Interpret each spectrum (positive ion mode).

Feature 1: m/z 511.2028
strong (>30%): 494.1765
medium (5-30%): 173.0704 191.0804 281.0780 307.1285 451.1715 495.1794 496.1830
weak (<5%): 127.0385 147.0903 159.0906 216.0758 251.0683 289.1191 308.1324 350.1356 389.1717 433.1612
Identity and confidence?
Candidate ion formulas, none certain: C22H31N4O10+ 0.35. Mass differences fit NH3 to 494.1765. RT = 182 s

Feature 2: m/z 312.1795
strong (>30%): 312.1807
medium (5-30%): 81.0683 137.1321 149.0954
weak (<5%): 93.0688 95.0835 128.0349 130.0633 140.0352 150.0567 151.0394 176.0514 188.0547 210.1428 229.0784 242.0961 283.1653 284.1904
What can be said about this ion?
Ion formula probably C16H26NO5+. A better scan would help confirm this. RT = 160 s

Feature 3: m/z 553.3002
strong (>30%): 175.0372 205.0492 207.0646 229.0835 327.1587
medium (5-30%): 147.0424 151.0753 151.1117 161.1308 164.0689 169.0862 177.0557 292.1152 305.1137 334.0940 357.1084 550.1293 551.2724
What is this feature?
Ion formula probably C29H45O10+. A better scan would help confirm this. (p = 0.81). RT = 158 s.
Peak assignments: 147.0424 = C9H7O2+; 151.0753 = C9H11O2+; 151.1117 = C10H15O+; 161.1308 = C12H17+; 175.0372 = C10H7O3+; 205.0492 = C11H9O4+; 207.0646 = C11H11O4+; 229.0835 = C14H13O3+

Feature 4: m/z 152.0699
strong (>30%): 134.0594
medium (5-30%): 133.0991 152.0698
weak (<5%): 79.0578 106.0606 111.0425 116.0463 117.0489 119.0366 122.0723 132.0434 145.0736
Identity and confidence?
Ion C8H10NO2+, likely [M+H]+ of C8H9NO2; structure open. (p = 0.78). RT = 171 s.
Peak assignments: 134.0594 = C8H8NO+ loss of H2O; 152.0698 = precursor

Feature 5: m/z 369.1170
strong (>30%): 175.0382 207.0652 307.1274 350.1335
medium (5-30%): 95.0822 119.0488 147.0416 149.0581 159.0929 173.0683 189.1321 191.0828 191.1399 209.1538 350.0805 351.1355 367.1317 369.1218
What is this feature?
Ion C17H21O9+, likely [M+H]+ of C17H20O9; structure open. Some main peaks are unassigned, so the spectrum may be mixed. RT = 150 s

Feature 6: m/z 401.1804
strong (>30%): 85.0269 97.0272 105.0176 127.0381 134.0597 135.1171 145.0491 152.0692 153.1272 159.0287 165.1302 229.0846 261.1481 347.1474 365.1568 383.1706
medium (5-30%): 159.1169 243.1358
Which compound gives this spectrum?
Ion C19H29O9+, likely [M+H]+ of C19H28O9; structure open. (p = 0.76). RT = 154 s.
Peak assignments: 85.0269 = C4H5O2+; 97.0272 = C5H5O2+; 105.0176 = C3H5O4+; 127.0381 = C6H7O3+; 135.1171 = C10H15+; 145.0491 = C6H9O4+; 153.1272 = C10H17O+; 159.0287 = C6H7O5+; 159.1169 = C12H15+; 243.1358 = C16H19O2+; 261.1481 = C16H21O3+; 347.1474 = C19H23O6+ loss of 3 H2O; 365.1568 = C19H25O7+ loss of 2 H2O; 383.1706 = C19H27O8+ loss of H2O

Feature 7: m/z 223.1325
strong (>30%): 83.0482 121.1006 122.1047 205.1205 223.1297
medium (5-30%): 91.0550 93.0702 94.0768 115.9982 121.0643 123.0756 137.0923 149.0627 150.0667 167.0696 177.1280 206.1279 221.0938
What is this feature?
Candidate ion formulas, none certain: C13H19O3+ 0.92. Under C13H19O3+: assigned ions: 205.1205 C13H17O2+, 167.0696 C9H11O3+, 121.1006 C9H13+, 121.0643 C8H9O+, 93.0702 C7H9+, 83.0482 C5H7O+. Mass differences fit H2O to 205.1205, C4H8 to 167.0696. RT = 174 s

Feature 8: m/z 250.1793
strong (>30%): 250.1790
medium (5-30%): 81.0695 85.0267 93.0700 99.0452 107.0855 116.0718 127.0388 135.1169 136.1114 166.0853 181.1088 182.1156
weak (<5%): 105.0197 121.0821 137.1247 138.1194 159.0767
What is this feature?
Ion formula probably C15H24NO2+. (p = 0.65). RT = 150 s.
Peak assignments: 81.0695 = C6H9+; 93.0700 = C7H9+; 107.0855 = C8H11+; 135.1169 = C10H15+; 136.1114 = C9H14N+; 166.0853 = C9H12NO2+ loss of C6H12; 181.1088 = C10H15NO2+•; 182.1156 = C10H16NO2+ loss of C5H8; 250.1790 = precursor

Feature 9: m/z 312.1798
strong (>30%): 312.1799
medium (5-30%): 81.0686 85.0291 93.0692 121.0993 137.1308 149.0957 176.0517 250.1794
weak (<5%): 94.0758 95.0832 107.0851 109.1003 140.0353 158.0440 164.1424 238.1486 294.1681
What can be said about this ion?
Composition C16H26NO5+; not identified further. A better scan would help confirm this. (p = 0.91). RT = 182 s.
Possible structures for C16H25NO5 [M+H]+ (probability): 0.15 CC(=O)OC(CC(=O)NCC=C(C)CCC=C(C)C)C(=O)O; 0.06 CC(=O)OC(CC(=O)O)C(=O)NCC=C(C)CCC=C(C)C; 0.03 CC(=O)OC(=O)CC(O)C(=O)NCC=C(C)CCC=C(C)C; 0.76 other
Peak assignments: 81.0686 = C6H9+; 93.0692 = C7H9+; 107.0851 = C8H11+; 109.1003 = C8H13+; 137.1308 = C10H17+; 149.0957 = C10H13O+; 158.0440 = C6H8NO4+; 164.1424 = C11H18N+; 250.1794 = C15H24NO2+ loss of CH2O3; 294.1681 = C16H24NO4+ loss of H2O; 312.1799 = precursor

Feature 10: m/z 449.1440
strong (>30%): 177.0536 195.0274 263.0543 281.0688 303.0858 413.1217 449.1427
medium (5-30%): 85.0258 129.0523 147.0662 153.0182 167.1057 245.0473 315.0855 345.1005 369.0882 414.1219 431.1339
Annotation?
Ion C22H25O10+, likely [M+H]+ of C22H24O10; structure open. (p = 0.76). RT = 164 s.
Possible structures for C22H24O10 [M+H]+ (probability): 0.05 COc1ccc(C2CC(=O)c3c(O)cc(OC4OC(C)C(O)C(O)C4O)cc3O2)cc1O; 0.05 COc1cc(C2CC(=O)c3c(cc(O)cc3OC3OC(C)C(O)C(O)C3O)O2)ccc1O; 0.90 other
Peak assignments: 153.0182 = C7H5O4+; 167.1057 = C10H15O2+; 177.0536 = C10H9O3+; 195.0274 = C9H7O5+; 263.0543 = C13H11O6+; 303.0858 = C16H15O6+; 315.0855 = C17H15O6+; 413.1217 = C22H21O8+ loss of 2 H2O; 431.1339 = C22H23O9+ loss of H2O; 449.1427 = precursor

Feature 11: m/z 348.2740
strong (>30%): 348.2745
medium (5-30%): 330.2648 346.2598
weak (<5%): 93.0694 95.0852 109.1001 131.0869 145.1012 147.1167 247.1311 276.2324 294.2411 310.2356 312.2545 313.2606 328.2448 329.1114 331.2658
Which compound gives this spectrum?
Ion formula probably C18H38NO5+. A better scan would help confirm this. RT = 151 s

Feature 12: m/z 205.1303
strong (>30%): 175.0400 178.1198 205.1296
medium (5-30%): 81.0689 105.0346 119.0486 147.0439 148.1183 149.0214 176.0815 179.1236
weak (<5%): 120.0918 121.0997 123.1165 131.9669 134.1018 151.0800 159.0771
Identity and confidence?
Composition C10H18N2NaO+; not identified further. A better scan would help confirm this. RT = 169 s

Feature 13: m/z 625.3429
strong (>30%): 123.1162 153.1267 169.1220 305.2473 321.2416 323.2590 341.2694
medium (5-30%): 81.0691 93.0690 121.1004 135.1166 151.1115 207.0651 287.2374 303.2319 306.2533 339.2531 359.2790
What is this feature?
Small ions: 169.1220 C10H17O2+, 151.1115 C10H15O+, 135.1166 C10H15+, 123.1162 C9H15+, 121.1004 C9H13+, 93.0690 C7H9+, 81.0691 C6H9+. RT = 170 s

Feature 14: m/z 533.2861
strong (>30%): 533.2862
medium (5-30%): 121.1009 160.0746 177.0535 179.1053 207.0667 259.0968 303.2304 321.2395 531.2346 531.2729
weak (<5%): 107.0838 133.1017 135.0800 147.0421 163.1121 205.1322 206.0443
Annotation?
Ion formula probably C28H41N2O8+. (p = 0.51). RT = 155 s.
Peak assignments: 121.1009 = C9H13+; 135.0800 = C9H11O+; 160.0746 = C10H10NO+; 177.0535 = C10H9O3+; 179.1053 = C11H15O2+; 205.1322 = C12H17N2O+; 206.0443 = C10H8NO4+; 207.0667 = C14H9NO+•; 259.0968 = C15H15O4+; 303.2304 = C20H31O2+; 321.2395 = C20H33O3+; 533.2862 = precursor

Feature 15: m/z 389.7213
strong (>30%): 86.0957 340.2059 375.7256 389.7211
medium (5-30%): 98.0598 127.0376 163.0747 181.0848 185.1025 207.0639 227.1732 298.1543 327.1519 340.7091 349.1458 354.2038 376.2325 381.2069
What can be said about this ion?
Small ions: 98.0598 C5H8NO+, 86.0957 C5H12N+. Commonly read as 86.0957 (leucine or isoleucine immonium), though other structures fit. RT = 180 s

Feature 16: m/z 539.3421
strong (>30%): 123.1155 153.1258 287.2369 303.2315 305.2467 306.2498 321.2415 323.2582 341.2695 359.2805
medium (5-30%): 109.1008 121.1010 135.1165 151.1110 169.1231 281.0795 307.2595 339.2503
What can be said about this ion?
Mass differences fit C6H12O6 to 359.2805. Small ions: 135.1165 C10H15+, 123.1155 C9H15+, 121.1010 C9H13+, 109.1008 C8H13+. RT = 156 s

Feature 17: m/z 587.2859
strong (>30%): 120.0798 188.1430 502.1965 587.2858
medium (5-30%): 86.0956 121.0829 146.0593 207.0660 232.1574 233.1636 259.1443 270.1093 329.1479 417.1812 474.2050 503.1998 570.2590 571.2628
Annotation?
Ion C33H39N4O6+, likely [M+H]+ of C33H38N4O6; structure open. Class: Carboxylic acids and derivatives. (p = 0.87). RT = 175 s.
Peak assignments: 86.0956 = C5H12N+; 120.0798 = C8H10N+; 146.0593 = C9H8NO+; 188.1430 = C13H18N+; 207.0660 = C12H7N4+; 233.1636 = C14H21N2O+; 259.1443 = C15H19N2O2+; 329.1479 = C18H21N2O4+; 474.2050 = C32H28NO3+; 502.1965 = C28H28N3O6+ loss of C5H11N; 570.2590 = C33H36N3O6+ loss of NH3; 587.2858 = precursor

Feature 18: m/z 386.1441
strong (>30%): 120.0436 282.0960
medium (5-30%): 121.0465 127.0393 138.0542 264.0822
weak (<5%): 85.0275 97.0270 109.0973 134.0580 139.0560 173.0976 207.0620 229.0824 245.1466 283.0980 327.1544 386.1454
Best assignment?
Ion C17H24NO9+, likely [M+H]+ of C17H23NO9; structure open. Class: Benzene and substituted derivatives. (p = 0.86). RT = 162 s.
Peak assignments: 120.0436 = C7H6NO+; 127.0393 = C6H7O3+; 138.0542 = C7H8NO2+; 282.0960 = C13H16NO6+; 386.1454 = precursor

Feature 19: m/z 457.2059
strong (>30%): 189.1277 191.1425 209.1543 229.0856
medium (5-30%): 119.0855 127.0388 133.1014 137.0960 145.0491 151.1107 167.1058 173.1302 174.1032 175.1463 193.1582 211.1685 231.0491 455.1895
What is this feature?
Ion C22H33O10+, likely [M+H]+ of C22H32O10; structure open. (p = 0.93). RT = 181 s.
Possible structures for C22H32O10 [M+H]+ (probability): 0.19 CC1=CC(=O)CC(C)(C)C1C=CC(C)OC1OC(COC(=O)CC(=O)O)C(O)C(O)C1O (in silico); 0.81 other
Peak assignments: 119.0855 = C9H11+; 127.0388 = C6H7O3+; 133.1014 = C10H13+; 137.0960 = C9H13O+; 145.0491 = C6H9O4+; 151.1107 = C10H15O+; 167.1058 = C10H15O2+; 174.1032 = C12H14O+•; 175.1463 = C13H19+; 191.1425 = C13H19O+; 193.1582 = C13H21O+; 211.1685 = C13H23O2+; 229.0856 = C14H13O3+; 231.0491 = C9H11O7+

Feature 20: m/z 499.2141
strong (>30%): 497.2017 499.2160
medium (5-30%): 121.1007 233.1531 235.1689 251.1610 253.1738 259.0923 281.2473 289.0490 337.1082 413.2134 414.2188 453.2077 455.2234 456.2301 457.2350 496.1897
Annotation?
Ion formula probably C22H36NaO11+. (p = 0.65). RT = 182 s.
Peak assignments: 121.1007 = C9H13+; 233.1531 = C15H21O2+; 235.1689 = C15H23O2+; 251.1610 = C13H24NaO3+; 259.0923 = C13H16NaO4+; 281.2473 = C18H33O2+; 337.1082 = C11H22NaO10+; 413.2134 = C19H34NaO8+ loss of C3H2O3; 453.2077 = C21H34NaO9+ loss of CH2O2; 455.2234 = C21H36NaO9+ loss of CO2; 499.2160 = precursor

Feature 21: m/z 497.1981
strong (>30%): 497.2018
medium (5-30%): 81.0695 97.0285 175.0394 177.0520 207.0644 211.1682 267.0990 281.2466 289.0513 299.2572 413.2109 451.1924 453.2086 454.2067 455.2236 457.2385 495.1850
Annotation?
Mass differences fit CO2 to 453.2086, CH2O2 to 451.1924. Small ions: 97.0285 C5H5O2+, 81.0695 C6H9+. RT = 176 s

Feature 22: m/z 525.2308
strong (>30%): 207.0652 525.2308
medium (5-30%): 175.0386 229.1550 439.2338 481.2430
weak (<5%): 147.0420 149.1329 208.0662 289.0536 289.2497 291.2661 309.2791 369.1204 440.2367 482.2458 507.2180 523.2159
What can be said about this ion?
Ion C24H38NaO11+, likely [M+Na]+ of C24H38O11; structure open. (p = 0.77). RT = 183 s.
Peak assignments: 175.0386 = C10H7O3+; 207.0652 = C11H11O4+; 229.1550 = C14H22NaO+; 289.0536 = C11H13O9+; 309.2791 = C20H37O2+; 507.2180 = C24H36NaO10+ loss of H2O; 525.2308 = precursor

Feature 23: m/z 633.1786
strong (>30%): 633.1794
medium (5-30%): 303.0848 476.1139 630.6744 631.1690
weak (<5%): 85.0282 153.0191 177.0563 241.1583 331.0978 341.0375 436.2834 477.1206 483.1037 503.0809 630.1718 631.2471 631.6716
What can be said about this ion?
Likely COc1cc(C2CC(=O)c3c(O)cc(OC4OC(CO)C(O)C(O)C4OC4OC(C)C(O)C(O)C4O)cc3O2)ccc1O or a close isomer (C28H34O15, [M+Na]+). (p = 0.77). RT = 165 s.
Possible structures for C28H34O15 [M+Na]+ (probability): 0.30 Hesperidin, COc1ccc(C2CC(=O)c3c(O)cc(OC4OC(COC5OC(C)C(O)C(O)C5O)C(O)C(O)C4O)cc3O2)cc1O; 0.09 Neohesperidin, COc1ccc(C2CC(=O)c3c(O)cc(OC4OC(CO)C(O)C(O)C4OC4OC(C)C(O)C(O)C4O)cc3O2)cc1O; 0.07 Clematin, COc1cc(C2CC(=O)c3c(O)cc(OC4OC(COC5OC(C)C(O)C(O)C5O)C(O)C(O)C4O)cc3O2)ccc1O; 0.05 COc1cc(C2CC(=O)c3c(O)cc(OC4OC(CO)C(O)C(O)C4OC4OC(C)C(O)C(O)C4O)cc3O2)ccc1O; 0.04 COc1ccc(C=CC(=O)c2c(O)cc(OC3OC(CO)C(O)C(O)C3OC3OC(C)C(O)C(O)C3O)cc2O)cc1O; 0.45 other
Peak assignments: 85.0282 = C4H5O2+; 241.1583 = C17H21O+; 303.0848 = C16H15O6+; 331.0978 = C12H20NaO9+; 633.1794 = precursor

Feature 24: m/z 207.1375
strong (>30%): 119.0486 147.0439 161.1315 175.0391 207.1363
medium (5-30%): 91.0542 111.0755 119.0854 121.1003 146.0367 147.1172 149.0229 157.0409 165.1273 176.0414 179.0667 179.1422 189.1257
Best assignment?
Ion formula probably C13H19O2+. A better scan would help confirm this. RT = 158 s

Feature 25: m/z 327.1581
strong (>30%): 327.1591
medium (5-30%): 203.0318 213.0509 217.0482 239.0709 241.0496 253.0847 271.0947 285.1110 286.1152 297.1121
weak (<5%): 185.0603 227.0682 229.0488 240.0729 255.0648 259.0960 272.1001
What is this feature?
Ion C20H23O4+, likely [M+H]+ of C20H22O4; structure open. (p = 0.97). RT = 161 s.
Possible structures for C20H22O4 [M+H]+ (probability): 0.29 Dentatin, C=CC(C)(C)c1c2c(c(OC)c3ccc(=O)oc13)C=CC(C)(C)O2; 0.17 C=CC(C)(C)c1c(OC)c2c(c3ccc(=O)oc13)OC(C)(C)C=C2; 0.54 other
Peak assignments: 203.0318 = C11H7O4+; 217.0482 = C12H9O4+; 227.0682 = C14H11O3+; 229.0488 = C13H9O4+ loss of C7H14; 241.0496 = C14H9O4+ loss of C6H14; 253.0847 = C16H13O3+ loss of C4H10O; 255.0648 = C15H11O4+ loss of C5H12; 259.0960 = C15H15O4+ loss of C5H8; 271.0947 = C16H15O4+ loss of C4H8; 285.1110 = C17H17O4+ loss of C3H6; 297.1121 = C18H17O4+ loss of C2H6; 327.1591 = precursor

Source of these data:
Sample origin: Citrus sinensis
Mass spectrometer: maXis 4G
Study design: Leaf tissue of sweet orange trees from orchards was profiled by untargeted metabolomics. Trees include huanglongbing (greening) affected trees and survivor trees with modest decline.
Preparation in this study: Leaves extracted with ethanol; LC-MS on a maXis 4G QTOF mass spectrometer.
Method: maXis 4G LC-MS
Material: leaf
Extract: ethanol
Project: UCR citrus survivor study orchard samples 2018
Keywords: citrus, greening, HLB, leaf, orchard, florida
